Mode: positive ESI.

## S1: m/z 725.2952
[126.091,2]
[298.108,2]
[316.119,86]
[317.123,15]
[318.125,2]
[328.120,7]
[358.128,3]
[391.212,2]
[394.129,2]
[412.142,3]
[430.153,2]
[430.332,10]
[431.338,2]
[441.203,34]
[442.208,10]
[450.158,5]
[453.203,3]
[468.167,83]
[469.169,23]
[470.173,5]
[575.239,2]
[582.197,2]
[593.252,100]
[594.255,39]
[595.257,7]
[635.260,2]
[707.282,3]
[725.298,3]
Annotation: Neutral losses: C5H8O4 to 593.252. Best ion formula, uncertain: C37H45N2O13+. Retention 283 s.

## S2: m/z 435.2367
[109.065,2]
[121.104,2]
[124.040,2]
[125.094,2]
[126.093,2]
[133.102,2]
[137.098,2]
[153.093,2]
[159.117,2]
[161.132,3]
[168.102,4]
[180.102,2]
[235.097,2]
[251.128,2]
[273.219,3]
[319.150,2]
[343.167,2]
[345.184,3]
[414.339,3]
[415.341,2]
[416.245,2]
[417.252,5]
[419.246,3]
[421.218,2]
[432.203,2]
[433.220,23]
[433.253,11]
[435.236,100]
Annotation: Best ion formula, uncertain: C22H36NaO7+. A better scan would help confirm this. Retention 288 s.

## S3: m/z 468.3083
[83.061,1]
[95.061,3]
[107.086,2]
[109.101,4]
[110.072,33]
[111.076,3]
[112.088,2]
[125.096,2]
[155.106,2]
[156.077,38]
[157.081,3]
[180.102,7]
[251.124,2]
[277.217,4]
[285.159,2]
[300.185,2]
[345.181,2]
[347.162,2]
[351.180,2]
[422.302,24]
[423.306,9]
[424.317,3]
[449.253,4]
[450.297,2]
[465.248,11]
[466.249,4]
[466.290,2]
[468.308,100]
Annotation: Neutral losses: CH2O2 to 422.302. Ion C24H42N3O6+, likely [M+H]+ of C24H41N3O6; structure open. Retention 275 s.
Possible structures for C24H41N3O6 [M+H]+ (probability): CCCCCCCCC1OOC(CCCCCCCC(=O)NC(Cc2cnc[nH]2)C(=O)O)O1 (in silico) 0.12; other 0.88

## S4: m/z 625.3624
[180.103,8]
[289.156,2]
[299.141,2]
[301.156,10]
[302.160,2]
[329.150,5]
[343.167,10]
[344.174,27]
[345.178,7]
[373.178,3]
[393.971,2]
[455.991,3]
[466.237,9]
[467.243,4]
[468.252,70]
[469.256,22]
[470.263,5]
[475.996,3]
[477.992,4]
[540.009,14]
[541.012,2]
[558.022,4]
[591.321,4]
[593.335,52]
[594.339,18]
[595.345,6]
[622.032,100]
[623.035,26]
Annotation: Neutral losses: CH4O to 593.335. Ion C34H49N4O7+, likely [M+H]+ of C34H48N4O7; structure open. Class: Tetrapyrroles and derivatives. Retention 281 s.

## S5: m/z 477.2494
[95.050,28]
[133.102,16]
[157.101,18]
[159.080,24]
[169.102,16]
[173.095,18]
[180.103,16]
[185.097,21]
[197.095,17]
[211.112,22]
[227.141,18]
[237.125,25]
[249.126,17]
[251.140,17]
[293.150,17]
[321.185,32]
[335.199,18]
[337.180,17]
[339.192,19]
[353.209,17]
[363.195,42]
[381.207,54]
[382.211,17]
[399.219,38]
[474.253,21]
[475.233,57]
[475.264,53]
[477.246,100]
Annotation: Best ion formula, uncertain: C26H37O8+. Retention 294 s.

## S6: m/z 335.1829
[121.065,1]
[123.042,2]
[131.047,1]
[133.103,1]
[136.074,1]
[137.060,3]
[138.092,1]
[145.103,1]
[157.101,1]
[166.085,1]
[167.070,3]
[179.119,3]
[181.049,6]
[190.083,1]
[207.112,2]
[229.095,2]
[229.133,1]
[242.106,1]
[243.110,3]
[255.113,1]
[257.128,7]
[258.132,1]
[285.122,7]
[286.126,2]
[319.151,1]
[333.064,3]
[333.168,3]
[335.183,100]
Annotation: Best ion formula, uncertain: C17H28NaO5+. A better scan would help confirm this. Retention 269 s.

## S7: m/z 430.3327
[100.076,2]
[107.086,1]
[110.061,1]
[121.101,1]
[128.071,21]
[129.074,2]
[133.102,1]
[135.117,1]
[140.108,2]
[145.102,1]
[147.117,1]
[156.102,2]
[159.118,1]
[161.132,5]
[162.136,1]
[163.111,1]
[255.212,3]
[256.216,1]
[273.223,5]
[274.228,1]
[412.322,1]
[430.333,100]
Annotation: Ion C27H44NO3+, likely [M+H]+ of C27H43NO3; structure open. Class: Steroids and steroid derivatives. Retention 284 s.

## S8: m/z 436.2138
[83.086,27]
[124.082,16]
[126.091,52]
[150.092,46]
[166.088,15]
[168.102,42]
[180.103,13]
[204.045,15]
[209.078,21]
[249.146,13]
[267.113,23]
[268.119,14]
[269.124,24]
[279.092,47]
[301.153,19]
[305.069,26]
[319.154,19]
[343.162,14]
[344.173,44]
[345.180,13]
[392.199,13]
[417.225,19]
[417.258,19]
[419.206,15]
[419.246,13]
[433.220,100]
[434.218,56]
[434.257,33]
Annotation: Fragments with one fitting formula: 83.086 C6H11+. Retention 291 s.

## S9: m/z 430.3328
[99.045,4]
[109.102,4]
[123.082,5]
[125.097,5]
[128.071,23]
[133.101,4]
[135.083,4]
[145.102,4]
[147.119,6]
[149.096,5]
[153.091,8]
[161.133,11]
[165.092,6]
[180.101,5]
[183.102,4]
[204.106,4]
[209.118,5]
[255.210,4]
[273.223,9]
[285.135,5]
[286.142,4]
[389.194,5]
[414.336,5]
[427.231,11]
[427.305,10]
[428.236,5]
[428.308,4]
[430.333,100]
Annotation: Best ion formula, uncertain: C27H44NO3+. Retention 286 s.

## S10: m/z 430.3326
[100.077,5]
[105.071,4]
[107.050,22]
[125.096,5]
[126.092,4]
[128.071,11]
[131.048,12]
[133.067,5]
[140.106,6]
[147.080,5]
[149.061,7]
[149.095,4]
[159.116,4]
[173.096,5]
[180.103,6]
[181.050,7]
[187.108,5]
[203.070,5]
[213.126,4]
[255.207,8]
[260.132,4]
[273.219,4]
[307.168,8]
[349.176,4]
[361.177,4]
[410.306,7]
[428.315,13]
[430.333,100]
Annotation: Ion C27H44NO3+, likely [M+H]+ of C27H43NO3; structure open. Retention 279 s.
Possible structures for C27H43NO3 [M+H]+ (probability): CNCC(C=CCC(CCCCCCC1CCCC1)Cc1ccc(O)cc1)CC(=O)O (in silico) 0.15; other 0.85

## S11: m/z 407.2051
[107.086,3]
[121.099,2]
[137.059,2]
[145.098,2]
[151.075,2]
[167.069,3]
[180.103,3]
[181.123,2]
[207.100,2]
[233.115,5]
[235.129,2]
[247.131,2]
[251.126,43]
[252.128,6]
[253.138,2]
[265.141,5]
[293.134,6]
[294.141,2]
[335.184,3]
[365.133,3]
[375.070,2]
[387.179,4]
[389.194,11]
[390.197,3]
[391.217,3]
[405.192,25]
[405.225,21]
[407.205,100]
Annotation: Neutral losses: H2O to 389.194. Best ion formula, uncertain: C20H32NaO7+. Retention 287 s.

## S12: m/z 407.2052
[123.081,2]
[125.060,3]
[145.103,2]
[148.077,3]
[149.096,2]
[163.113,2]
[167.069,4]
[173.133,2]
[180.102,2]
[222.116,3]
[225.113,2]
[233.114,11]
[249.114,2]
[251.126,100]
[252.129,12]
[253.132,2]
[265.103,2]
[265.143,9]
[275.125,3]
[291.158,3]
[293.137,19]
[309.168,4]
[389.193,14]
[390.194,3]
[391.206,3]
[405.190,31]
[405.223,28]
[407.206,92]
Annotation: Neutral losses: H2O to 389.193. Best ion formula, uncertain: C20H32NaO7+. Retention 285 s.

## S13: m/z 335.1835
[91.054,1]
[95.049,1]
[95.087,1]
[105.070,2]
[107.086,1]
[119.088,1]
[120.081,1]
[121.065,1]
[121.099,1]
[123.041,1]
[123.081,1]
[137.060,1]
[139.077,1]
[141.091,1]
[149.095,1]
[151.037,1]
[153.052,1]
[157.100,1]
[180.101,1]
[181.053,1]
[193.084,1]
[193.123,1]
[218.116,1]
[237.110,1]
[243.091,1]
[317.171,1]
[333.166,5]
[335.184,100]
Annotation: Neutral losses: H2O to 317.171. Fragments with one fitting formula: 107.086 C8H11+, 95.087 C7H11+. Tentative formulas, best first: C14H27N2O7+ 0.36. Retention 291 s.

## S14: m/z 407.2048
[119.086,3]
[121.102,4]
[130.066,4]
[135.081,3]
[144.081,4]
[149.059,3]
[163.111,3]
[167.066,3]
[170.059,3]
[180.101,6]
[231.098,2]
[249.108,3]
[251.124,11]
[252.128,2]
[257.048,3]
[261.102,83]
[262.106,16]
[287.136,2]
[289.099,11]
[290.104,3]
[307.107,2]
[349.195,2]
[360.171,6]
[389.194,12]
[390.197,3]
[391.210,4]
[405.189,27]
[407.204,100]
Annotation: Neutral losses: H2O to 389.194. Best ion formula, uncertain: C20H32NaO7+. A better scan would help confirm this. Retention 274 s.

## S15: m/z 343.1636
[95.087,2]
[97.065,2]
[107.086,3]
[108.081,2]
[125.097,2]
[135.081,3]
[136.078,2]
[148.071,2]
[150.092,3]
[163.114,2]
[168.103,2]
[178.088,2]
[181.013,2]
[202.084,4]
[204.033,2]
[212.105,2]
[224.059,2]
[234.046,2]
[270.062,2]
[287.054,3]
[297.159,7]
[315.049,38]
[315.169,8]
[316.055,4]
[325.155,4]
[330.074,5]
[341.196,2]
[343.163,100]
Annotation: Neutral losses: H2O to 325.155, CO to 315.169, CH2O2 to 297.159. Ion formula C17H24N2NaO4+; adduct and structure open. Another ion of the same compound would help confirm this. Retention 271 s.

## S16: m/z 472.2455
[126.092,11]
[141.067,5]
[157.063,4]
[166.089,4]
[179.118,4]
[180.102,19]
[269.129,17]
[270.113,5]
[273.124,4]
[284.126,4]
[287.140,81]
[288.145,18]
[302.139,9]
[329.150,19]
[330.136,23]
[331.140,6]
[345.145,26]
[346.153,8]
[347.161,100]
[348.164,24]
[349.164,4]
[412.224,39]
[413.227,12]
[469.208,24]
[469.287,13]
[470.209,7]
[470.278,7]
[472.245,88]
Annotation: Neutral losses: C2H4O2 to 412.224. Ion C25H34N3O6+, likely [M+H]+ of C25H33N3O6; structure open. Retention 294 s.

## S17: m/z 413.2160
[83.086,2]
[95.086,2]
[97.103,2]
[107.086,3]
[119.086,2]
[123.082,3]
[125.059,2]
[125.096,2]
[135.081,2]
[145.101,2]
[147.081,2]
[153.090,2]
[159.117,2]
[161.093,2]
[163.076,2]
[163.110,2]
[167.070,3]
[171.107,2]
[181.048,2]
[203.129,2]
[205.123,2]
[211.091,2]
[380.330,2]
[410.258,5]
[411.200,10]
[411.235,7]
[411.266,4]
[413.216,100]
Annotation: Fragments with one fitting formula: 97.103 C7H13+, 83.086 C6H11+. Retention 300 s.

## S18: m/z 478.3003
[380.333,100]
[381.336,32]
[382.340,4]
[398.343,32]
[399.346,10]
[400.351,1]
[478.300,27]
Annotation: Neutral losses: SO3 to 398.343. Best ion formula, uncertain: C27H44NO4S+. Class: Steroids and steroid derivatives. Retention 300 s.

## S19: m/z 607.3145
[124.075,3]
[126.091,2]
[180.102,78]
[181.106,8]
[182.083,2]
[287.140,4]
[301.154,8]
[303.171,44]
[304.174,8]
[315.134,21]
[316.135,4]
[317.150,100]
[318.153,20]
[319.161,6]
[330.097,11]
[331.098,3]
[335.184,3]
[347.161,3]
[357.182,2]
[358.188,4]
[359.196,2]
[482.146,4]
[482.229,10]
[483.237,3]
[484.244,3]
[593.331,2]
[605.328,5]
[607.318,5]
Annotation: Ion C33H43N4O7+, likely [M+H]+ of C33H42N4O7; structure open. Class: Tetrapyrroles and derivatives. Retention 294 s.

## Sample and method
Organism: Homo sapiens
MS platform: maXis
Preparation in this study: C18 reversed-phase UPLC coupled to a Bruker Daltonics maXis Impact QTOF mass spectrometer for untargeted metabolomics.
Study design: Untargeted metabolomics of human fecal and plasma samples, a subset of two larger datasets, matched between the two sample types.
Sample metadata: method: C18 RP-UPLC, Bruker maXis Impact
Project: ONR Fecal match - ONR Plasma match
